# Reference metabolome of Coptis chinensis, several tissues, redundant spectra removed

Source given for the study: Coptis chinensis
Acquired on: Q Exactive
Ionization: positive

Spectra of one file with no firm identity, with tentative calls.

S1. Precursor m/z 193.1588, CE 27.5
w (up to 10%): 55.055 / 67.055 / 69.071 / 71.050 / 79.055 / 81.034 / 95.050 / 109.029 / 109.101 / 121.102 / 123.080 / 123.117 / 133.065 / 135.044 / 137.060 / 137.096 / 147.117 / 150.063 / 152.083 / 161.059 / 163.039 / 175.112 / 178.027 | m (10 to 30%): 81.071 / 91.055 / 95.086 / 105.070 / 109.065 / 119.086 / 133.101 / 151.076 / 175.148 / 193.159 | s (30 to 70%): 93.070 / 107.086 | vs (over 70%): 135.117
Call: C13H21O+; most likely C13H20O as [M+H]+. No structure assigned.
Peak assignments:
193.159 C13H21O+ (precursor)
175.148 C13H19+
147.117 C11H15+
137.096 C9H13O+
135.117 C10H15+
133.101 C10H13+
123.117 C9H15+
123.080 C8H11O+
119.086 C9H11+
109.101 C8H13+
109.065 C7H9O+
107.086 C8H11+
105.070 C8H9+
95.086 C7H11+
95.050 C6H7O+
93.070 C7H9+
91.055 C7H7+
81.071 C6H9+
81.034 C5H5O+
79.055 C6H7+
71.050 C4H7O+
69.071 C5H9+
55.055 C4H7+
Structure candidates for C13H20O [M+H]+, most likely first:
Ionone, CC(=O)C=CC1C(C)=CCCC1(C)C, p=9%
1-(3-methyl-6-prop-1-en-2-ylcyclohex-2-en-1-yl)propan-2-one, C=C(C)C1CCC(C)=CC1CC(C)=O, p=5%
pseudoionone, CC(=O)C=CC=C(C)CCC=C(C)C, p=4%
other, p=82%

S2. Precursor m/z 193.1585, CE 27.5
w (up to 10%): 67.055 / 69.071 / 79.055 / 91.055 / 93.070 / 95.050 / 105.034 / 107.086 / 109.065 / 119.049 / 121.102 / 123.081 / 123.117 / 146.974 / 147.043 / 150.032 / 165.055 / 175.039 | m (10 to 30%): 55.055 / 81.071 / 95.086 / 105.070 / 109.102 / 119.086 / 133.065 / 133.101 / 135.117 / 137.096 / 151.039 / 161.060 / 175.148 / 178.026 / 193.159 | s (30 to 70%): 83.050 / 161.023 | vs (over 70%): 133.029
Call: C13H21O+; most likely C13H20O as [M+H]+. No structure assigned.

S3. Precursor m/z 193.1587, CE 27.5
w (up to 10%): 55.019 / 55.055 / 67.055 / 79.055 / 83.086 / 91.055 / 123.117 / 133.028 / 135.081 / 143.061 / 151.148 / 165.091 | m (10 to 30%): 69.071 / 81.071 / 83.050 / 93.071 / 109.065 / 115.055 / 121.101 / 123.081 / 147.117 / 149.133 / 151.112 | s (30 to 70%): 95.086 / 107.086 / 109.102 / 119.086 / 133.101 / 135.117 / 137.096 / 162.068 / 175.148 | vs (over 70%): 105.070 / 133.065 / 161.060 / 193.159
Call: Composition C13H21O+; not identified further.
Peak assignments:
193.159 C13H21O+ (precursor)
175.148 C13H19+
151.148 C11H19+
151.112 C10H15O+
149.133 C11H17+
147.117 C11H15+
137.096 C9H13O+
135.117 C10H15+
135.081 C9H11O+
133.101 C10H13+
123.117 C9H15+
123.081 C8H11O+
121.101 C9H13+
119.086 C9H11+
109.102 C8H13+
109.065 C7H9O+
107.086 C8H11+
105.070 C8H9+
95.086 C7H11+
93.071 C7H9+
91.055 C7H7+
83.086 C6H11+
83.050 C5H7O+
81.071 C6H9+
79.055 C6H7+
69.071 C5H9+
67.055 C5H7+
55.055 C4H7+
55.019 C3H3O+

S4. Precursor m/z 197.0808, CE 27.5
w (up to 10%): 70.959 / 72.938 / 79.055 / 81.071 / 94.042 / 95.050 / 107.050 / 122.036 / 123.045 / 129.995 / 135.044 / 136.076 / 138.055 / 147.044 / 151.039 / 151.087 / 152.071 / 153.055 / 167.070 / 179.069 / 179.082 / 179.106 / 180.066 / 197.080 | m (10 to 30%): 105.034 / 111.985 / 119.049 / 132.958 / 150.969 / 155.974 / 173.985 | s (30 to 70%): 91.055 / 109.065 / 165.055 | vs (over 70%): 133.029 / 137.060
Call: C10H13O4+; most likely C10H12O4 as [M+H]+. No structure assigned.
Peak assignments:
197.080 C10H13O4+ (precursor)
165.055 C9H9O3+
151.039 C8H7O3+
137.060 C8H9O2+
135.044 C8H7O2+
133.029 C8H5O2+
119.049 C8H7O+
109.065 C7H9O+
107.050 C7H7O+
105.034 C7H5O+
95.050 C6H7O+
91.055 C7H7+
81.071 C6H9+
79.055 C6H7+
Structure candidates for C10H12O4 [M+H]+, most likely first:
4-[(E)-2-hydroxyethenyl]-2,6-dimethoxyphenol, COc1cc(C=CO)cc(OC)c1O, p=35%
other, p=65%

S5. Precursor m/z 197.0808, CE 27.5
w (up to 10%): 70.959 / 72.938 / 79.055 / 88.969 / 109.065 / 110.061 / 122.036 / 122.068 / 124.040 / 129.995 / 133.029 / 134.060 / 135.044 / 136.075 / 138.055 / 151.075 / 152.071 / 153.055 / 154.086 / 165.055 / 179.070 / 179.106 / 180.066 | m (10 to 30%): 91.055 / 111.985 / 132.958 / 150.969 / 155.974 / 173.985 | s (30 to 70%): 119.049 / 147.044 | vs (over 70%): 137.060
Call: Tentatively 4Hydroxy3MEthoxyPhenylPropionic acid, COc1cc(CCC(=O)O)ccc1O or a related isomer (C10H12O4, [M+H]+).
Peak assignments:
147.044 C9H7O2+
137.060 C8H9O2+
119.049 C8H7O+
109.065 C7H9O+
91.055 C7H7+
Structure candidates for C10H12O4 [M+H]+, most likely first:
4Hydroxy3MEthoxyPhenylPropionic acid, COc1cc(CCC(=O)O)ccc1O, p=15%
COc1cc(CC(=O)CO)ccc1O, p=9%
1-(4-hydroxy-3-methoxyphenyl)-2-methoxyethanone, COCC(=O)c1ccc(O)c(OC)c1, p=8%
other, p=68%

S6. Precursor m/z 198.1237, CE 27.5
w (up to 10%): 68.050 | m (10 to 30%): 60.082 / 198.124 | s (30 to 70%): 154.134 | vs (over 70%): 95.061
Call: [M+H]+ of C9H15N3O2, probably Hercynine, C[N+](C)(C)C(Cc1cnc[nH]1)C(=O)[O-]. Likely class: Carboxylic acids and derivatives.
Peak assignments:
198.124 C9H16N3O2+ (precursor)
154.134 C8H16N3+
95.061 C5H7N2+
60.082 C3H10N+ protonated trimethylamine
Structure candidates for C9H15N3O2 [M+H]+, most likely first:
Hercynine, C[N+](C)(C)C(Cc1cnc[nH]1)C(=O)[O-], p=71%
other, p=29%

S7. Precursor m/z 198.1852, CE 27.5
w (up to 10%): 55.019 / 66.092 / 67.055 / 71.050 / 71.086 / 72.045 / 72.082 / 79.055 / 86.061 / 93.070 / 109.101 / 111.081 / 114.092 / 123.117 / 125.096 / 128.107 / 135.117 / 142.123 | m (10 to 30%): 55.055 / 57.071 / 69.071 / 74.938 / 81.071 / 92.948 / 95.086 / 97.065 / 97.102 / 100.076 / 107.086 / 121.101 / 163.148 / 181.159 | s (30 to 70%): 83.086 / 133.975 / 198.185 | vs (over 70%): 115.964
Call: Composition C12H24NO+; not identified further.
Peak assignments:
198.185 C12H24NO+ (precursor)
181.159 C12H21O+
163.148 C12H19+
135.117 C10H15+
128.107 C7H14NO+
125.096 C8H13O+
121.101 C9H13+
114.092 C6H12NO+
111.081 C7H11O+
109.101 C8H13+
107.086 C8H11+
100.076 C5H10NO+
97.102 C7H13+
97.065 C6H9O+
95.086 C7H11+
93.070 C7H9+
86.061 C4H8NO+
83.086 C6H11+
81.071 C6H9+
71.086 C5H11+
69.071 C5H9+
57.071 C4H9+
55.055 C4H7+

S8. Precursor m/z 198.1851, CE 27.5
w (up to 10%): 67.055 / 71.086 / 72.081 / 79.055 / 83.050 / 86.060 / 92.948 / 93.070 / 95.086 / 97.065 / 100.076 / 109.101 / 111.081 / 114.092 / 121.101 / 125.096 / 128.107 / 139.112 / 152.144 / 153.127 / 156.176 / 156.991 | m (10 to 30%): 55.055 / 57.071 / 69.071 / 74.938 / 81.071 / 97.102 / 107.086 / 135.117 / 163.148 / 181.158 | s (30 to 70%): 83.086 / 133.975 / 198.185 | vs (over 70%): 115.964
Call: Composition C12H24NO+; not identified further.
Peak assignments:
198.185 C12H24NO+ (precursor)
181.158 C12H21O+
163.148 C12H19+
135.117 C10H15+
128.107 C7H14NO+
125.096 C8H13O+
121.101 C9H13+
114.092 C6H12NO+
111.081 C7H11O+
107.086 C8H11+
100.076 C5H10NO+
97.102 C7H13+
97.065 C6H9O+
95.086 C7H11+
93.070 C7H9+
86.060 C4H8NO+
83.086 C6H11+
81.071 C6H9+
71.086 C5H11+
69.071 C5H9+
57.071 C4H9+
55.055 C4H7+

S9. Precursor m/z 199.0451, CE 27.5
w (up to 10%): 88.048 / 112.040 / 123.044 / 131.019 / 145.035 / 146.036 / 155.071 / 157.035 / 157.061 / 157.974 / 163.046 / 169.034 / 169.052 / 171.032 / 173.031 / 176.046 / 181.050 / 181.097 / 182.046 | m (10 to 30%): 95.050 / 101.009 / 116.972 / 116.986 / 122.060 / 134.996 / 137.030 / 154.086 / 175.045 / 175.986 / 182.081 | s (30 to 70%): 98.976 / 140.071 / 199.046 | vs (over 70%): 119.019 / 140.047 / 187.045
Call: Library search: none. Formula: undetermined.

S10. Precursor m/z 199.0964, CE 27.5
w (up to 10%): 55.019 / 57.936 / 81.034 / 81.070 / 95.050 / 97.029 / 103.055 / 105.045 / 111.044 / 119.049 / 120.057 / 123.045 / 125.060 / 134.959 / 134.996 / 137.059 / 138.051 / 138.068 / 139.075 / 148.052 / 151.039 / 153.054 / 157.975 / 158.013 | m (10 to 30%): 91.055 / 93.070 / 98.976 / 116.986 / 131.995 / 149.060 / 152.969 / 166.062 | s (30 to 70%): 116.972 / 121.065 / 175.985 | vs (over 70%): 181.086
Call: C10H15O4+; most likely C10H14O4 as [M+H]+. No structure assigned.
Peak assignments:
181.086 C10H13O3+
166.062 C9H10O3+•
149.060 C9H9O2+
137.059 C8H9O2+
121.065 C8H9O+
111.044 C6H7O2+
103.055 C8H7+
95.050 C6H7O+
93.070 C7H9+
91.055 C7H7+

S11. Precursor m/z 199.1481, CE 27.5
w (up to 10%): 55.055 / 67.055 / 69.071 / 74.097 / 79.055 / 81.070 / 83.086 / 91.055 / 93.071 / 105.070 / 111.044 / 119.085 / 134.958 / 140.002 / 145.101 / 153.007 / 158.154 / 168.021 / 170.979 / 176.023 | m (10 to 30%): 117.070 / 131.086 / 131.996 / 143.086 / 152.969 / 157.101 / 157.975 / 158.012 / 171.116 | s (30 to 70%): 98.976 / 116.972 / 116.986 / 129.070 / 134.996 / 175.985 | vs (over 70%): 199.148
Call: Tentative composition C15H19+. Some main peaks are unassigned, so the spectrum may be mixed.

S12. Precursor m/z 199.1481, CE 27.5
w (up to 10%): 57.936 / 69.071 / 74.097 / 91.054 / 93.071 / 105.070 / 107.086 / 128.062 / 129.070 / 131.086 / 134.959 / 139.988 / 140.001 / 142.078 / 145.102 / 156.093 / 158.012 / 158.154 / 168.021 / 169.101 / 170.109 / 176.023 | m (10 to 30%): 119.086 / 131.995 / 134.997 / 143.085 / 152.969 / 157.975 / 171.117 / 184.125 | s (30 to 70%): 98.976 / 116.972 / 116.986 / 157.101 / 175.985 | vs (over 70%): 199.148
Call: Tentative composition C15H19+. Some main peaks are unassigned, so the spectrum may be mixed.

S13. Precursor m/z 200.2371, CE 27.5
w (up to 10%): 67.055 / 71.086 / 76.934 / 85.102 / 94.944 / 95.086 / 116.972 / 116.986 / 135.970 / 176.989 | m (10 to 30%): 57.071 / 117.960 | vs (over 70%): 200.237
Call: Tentative composition C13H30N+. This spectrum alone may not be enough to confirm it.
Peak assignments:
200.237 C13H30N+ (precursor)
85.102 C6H13+
71.086 C5H11+
57.071 C4H9+

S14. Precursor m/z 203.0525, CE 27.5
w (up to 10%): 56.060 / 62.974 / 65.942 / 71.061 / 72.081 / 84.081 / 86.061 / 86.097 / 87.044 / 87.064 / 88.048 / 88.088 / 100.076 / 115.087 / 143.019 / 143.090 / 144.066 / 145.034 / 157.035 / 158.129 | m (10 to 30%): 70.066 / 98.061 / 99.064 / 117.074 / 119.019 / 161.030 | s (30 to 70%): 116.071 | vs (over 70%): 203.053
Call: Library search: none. Formula: undetermined. Small ions: 98.061 C5H8NO+, 87.044 C4H7O2+.

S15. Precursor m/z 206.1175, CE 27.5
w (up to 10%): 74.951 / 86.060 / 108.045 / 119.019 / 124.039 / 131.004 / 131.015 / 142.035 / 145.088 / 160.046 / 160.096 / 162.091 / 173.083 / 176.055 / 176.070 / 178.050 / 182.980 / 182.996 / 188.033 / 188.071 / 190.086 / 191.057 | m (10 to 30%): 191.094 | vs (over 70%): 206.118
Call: C12H16NO2+; most likely C12H15NO2 as [M+H]+. No structure assigned.
Peak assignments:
206.118 C12H16NO2+ (precursor)
191.094 C11H13NO2+•
190.086 C11H12NO2+
176.070 C10H10NO2+
162.091 C10H12NO+
124.039 C6H6NO2+
108.045 C6H6NO+
Structure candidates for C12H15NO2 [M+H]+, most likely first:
Dehydrosalsolidine, COc1cc2c(cc1OC)C(C)=NCC2, p=10%
other, p=90%

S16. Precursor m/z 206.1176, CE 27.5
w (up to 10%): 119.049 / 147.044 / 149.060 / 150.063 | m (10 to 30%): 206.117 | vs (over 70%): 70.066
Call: C12H16NO2+; most likely C12H15NO2 as [M+H]+. No structure assigned.
Peak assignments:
206.117 C12H16NO2+ (precursor)
70.066 C4H8N+
Structure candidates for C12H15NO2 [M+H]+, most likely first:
1-(3-hydroxyphenyl)-2-pyrrolidin-2-ylethanone, O=C(CC1CCCN1)c1cccc(O)c1, p=8%
1-(2-hydroxyphenyl)-2-pyrrolidin-2-ylethanone, O=C(CC1CCCN1)c1ccccc1O, p=4%
other, p=88%
